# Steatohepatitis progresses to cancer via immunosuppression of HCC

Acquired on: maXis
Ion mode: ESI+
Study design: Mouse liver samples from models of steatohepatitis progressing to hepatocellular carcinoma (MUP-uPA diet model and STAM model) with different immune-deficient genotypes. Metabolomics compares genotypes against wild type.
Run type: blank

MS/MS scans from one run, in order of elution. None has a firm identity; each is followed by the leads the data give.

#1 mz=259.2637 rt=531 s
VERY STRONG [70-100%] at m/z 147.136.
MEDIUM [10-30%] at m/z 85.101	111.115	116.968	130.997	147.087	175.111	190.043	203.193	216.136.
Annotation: Fragments with one fitting formula: 85.101 C6H13+.

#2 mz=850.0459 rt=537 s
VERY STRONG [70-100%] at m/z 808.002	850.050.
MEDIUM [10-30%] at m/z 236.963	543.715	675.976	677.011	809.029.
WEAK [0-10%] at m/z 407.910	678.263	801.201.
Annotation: Losses from the precursor: C3H6 to 808.002.

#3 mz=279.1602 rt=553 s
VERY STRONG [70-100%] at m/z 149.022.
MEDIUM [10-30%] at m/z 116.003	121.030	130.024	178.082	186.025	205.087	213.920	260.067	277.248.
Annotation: C16H23O4+; most likely C16H22O4 as [M+H]+. No structure assigned. Class: Benzene and substituted derivatives.
Candidates for C16H22O4 [M+H]+, with the chance of each: Dibutyl phthalate, CCCCOC(=O)c1ccccc1C(=O)OCCCC (0.30); other (0.70)
Peak formulas, by exact mass: m/z 149.022 C8H5O3+; m/z 205.087 C12H13O3+ (loss of C4H10O)

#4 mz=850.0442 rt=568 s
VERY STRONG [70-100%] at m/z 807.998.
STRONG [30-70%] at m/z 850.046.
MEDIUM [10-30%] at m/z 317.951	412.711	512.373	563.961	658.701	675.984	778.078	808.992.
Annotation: Losses from the precursor: C3H6 to 807.998.

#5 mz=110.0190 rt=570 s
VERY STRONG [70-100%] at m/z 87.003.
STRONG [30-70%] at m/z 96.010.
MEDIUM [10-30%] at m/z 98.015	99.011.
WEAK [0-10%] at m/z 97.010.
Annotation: Reads as magnesium adduct ion (MgC2H7O2Na+).

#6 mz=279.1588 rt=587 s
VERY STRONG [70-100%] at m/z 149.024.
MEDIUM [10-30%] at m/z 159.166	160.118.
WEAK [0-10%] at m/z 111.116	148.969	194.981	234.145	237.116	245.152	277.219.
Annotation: C16H23O4+; most likely C16H22O4 as [M+H]+. No structure assigned. Class: Benzene and substituted derivatives.
Candidates for C16H22O4 [M+H]+, with the chance of each: Dibutyl phthalate, CCCCOC(=O)c1ccccc1C(=O)OCCCC (0.30); Diisobutyl phthalate, CC(C)COC(=O)c1ccccc1C(=O)OCC(C)C (0.06); Octyl hydrogen phthalate, CCCCCCCCOC(=O)c1ccccc1C(=O)O (0.05); other (0.59)
Peak formulas, by exact mass: m/z 111.116 C8H15+; m/z 149.024 C8H5O3+

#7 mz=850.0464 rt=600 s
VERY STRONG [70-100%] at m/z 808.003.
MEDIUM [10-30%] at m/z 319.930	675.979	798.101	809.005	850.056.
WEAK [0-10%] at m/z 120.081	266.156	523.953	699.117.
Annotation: Losses from the precursor: C3H6 to 808.003. Fragments with one fitting formula: 120.081 C8H10N+.

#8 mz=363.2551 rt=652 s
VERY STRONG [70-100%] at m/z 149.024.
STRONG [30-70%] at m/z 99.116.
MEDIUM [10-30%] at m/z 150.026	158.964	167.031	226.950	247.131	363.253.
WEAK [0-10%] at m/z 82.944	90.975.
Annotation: Tentative composition C19H39O4S+. This spectrum alone may not be enough to confirm it.

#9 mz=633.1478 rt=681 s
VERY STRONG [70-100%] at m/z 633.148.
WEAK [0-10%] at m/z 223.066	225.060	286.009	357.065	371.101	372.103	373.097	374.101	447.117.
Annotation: Tentative composition C27H30NaO16+. This ion alone may not settle the call.
Peak formulas, by exact mass: m/z 225.060 C7H13O8+; m/z 447.117 C18H23O13+; m/z 633.148 precursor

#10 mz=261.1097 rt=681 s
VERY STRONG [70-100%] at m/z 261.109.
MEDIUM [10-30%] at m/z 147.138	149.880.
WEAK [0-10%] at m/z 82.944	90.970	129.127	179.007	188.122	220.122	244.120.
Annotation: Fragments with one fitting formula: 147.138 C8H19O2+.

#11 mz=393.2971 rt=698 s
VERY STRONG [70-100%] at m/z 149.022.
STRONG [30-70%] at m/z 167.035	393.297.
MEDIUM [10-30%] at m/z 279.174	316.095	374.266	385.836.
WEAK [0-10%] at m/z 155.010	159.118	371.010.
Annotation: Tentative composition C22H42NaO4+. This scan alone may not settle the call.

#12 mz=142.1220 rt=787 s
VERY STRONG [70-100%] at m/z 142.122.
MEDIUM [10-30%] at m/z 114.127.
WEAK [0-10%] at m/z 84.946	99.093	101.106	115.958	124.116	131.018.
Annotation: Tentative composition C8H16NO+.

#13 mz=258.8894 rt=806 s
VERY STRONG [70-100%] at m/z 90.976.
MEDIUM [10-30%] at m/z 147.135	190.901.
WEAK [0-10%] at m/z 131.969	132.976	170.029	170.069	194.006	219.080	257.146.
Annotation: Reads as inorganic or metal-containing ion. This scan alone may not settle the call.

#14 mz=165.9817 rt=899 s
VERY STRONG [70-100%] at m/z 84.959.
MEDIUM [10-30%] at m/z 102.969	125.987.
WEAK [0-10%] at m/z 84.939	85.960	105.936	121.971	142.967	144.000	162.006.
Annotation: Reads as inorganic or metal-containing ion.
